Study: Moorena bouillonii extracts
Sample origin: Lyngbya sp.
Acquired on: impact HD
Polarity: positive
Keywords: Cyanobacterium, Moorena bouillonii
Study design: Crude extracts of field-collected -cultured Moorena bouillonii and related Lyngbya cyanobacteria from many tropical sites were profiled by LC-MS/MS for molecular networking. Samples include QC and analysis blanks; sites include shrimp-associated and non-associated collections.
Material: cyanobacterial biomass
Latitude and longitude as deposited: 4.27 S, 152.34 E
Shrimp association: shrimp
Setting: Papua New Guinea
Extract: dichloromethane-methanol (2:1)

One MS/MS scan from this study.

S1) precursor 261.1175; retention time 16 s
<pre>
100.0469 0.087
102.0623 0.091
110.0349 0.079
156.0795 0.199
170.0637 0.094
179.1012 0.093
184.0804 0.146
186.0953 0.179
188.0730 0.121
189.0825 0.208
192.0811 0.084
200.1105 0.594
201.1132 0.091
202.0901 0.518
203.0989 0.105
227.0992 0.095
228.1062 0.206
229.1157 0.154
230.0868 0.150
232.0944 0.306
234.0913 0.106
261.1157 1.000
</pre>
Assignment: Small ions: 110.0349 C4H4N3O+.
